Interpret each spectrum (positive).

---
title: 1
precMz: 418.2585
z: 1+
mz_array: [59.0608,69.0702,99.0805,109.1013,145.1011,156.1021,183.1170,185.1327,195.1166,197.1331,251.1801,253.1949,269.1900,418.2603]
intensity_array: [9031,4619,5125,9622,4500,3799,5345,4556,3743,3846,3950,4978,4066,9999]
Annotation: Tentative composition C24H36NO5+. Retention time: 4.5 min.
Assigned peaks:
69.0702 C5H9+
99.0805 C6H11O+
109.1013 C8H13+
156.1021 C8H14NO2+
183.1170 C14H15+
185.1327 C14H17+
195.1166 C15H15+
197.1331 C15H17+
251.1801 C19H23+
253.1949 C19H25+
269.1900 C19H25O+
418.2603 C24H36NO5+ precursor
Chance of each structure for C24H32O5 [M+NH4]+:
14% 20,21-epoxy-resibufogenin, CC12CCC(O)CC1CCC1C2CCC2(C)C(C34C=CC(=O)OC3O4)CC3OC312
86% not listed

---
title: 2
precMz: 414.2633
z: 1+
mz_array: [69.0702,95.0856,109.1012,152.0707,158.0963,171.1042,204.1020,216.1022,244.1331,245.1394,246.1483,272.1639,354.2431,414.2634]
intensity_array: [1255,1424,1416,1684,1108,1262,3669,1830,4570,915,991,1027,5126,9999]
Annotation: Tentative composition C25H36NO4+. Retention time: 4.3 min.
Assigned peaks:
69.0702 C5H9+
95.0856 C7H11+
109.1012 C8H13+
152.0707 C8H10NO2+
158.0963 C11H12N+
171.1042 C12H13N+•
204.1020 C12H14NO2+
216.1022 C13H14NO2+
244.1331 C15H18NO2+
246.1483 C15H20NO2+
272.1639 C17H22NO2+
354.2431 C23H32NO2+ (loss of C2H4O2)
414.2634 C25H36NO4+ precursor
Chance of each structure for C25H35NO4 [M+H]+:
17% spongidine B, CC(=O)OCC1(C)CCCC2(C)C1CCC1(C)c3cc[n+](CC(=O)[O-])cc3CCC12
10% COC(=O)C1(C)CCCC2(C)C1CCC13C=C(C(C)C)C(CC21)C1C(=O)NC(=O)C13
73% not listed

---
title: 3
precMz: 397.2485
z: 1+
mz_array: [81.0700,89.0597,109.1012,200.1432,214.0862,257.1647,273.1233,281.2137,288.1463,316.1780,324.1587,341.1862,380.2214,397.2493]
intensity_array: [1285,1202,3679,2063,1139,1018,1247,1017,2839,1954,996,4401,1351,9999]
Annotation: Losses from the precursor: NH3 to 380.2214, C4H8 to 341.1862. Fragments with one fitting formula: 109.1012 C8H13+, 89.0597 C4H9O2+, 81.0700 C6H9+. Formula: undetermined. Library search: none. Retention time: 4.4 min.

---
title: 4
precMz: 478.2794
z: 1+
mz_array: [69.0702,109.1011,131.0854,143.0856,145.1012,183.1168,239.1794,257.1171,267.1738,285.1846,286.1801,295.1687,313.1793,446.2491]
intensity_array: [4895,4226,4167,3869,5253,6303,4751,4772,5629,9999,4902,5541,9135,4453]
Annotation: Tentative composition C26H40NO7+. Retention time: 4.3 min.
Assigned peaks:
69.0702 C5H9+
109.1011 C8H13+
143.0856 C11H11+
183.1168 C14H15+
239.1794 C18H23+
257.1171 C16H17O3+
267.1738 C19H23O+
285.1846 C19H25O2+
286.1801 C18H24NO2+
313.1793 C20H25O3+

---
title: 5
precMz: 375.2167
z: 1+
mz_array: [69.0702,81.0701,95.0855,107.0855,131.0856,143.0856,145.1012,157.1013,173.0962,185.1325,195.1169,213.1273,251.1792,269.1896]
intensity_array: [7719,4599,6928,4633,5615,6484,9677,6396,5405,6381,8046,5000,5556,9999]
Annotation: Ion C22H31O5+, likely [M+H]+ of C22H30O5; structure open. This scan alone may not settle the call. Retention time: 4.3 min.
Assigned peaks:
69.0702 C5H9+
81.0701 C6H9+
95.0855 C7H11+
107.0855 C8H11+
143.0856 C11H11+
157.1013 C12H13+
173.0962 C12H13O+
185.1325 C14H17+
195.1169 C15H15+
213.1273 C15H17O+
251.1792 C19H23+
269.1896 C19H25O+
Chance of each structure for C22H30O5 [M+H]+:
28% CC(=O)OC1OC(=O)C(CCC=C(C)C)C2CCC(C)=CCC=C(C=O)C12
72% not listed

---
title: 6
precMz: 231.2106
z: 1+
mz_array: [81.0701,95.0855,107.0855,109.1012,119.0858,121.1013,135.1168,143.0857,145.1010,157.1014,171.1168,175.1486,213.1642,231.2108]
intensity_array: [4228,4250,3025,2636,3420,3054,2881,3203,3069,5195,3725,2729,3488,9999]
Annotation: The ion is C17H27+. Retention time: 4.5 min.
Assigned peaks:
81.0701 C6H9+
95.0855 C7H11+
107.0855 C8H11+
109.1012 C8H13+
119.0858 C9H11+
121.1013 C9H13+
135.1168 C10H15+ (loss of C7H12)
175.1486 C13H19+ (loss of C4H8)
231.2108 C17H27+ precursor

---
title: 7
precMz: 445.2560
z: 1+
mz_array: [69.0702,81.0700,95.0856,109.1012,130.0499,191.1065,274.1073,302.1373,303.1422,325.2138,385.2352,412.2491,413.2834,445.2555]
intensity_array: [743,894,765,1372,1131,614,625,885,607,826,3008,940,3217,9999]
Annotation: Tentative composition C24H38NaO6+. Retention time: 4.3 min.
Assigned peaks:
69.0702 C5H9+
81.0700 C6H9+
95.0856 C7H11+
109.1012 C8H13+
191.1065 C12H15O2+
325.2138 C20H30NaO2+
385.2352 C22H34NaO4+ (loss of C2H4O2)
445.2555 C24H38NaO6+ precursor

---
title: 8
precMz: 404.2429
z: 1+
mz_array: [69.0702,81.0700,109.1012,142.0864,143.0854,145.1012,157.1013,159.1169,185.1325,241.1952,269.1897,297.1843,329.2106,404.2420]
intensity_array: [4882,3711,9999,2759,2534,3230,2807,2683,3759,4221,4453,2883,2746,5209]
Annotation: Tentative composition C23H34NO5+. Retention time: 4.4 min.
Assigned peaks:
69.0702 C5H9+
81.0700 C6H9+
109.1012 C8H13+
142.0864 C7H12NO2+
143.0854 C11H11+
157.1013 C12H13+
159.1169 C12H15+
185.1325 C14H17+
241.1952 C18H25+
269.1897 C19H25O+
297.1843 C20H25O2+
329.2106 C21H29O3+ (loss of C2H5NO2)
404.2420 C23H34NO5+ precursor

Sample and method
Source given for the study: environmental samples
Acquired on: Q Exactive
Preparation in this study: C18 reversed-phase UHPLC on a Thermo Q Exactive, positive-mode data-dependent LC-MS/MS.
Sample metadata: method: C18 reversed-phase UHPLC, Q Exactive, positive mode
Dataset: EMP 500 Metabolomics
Tags: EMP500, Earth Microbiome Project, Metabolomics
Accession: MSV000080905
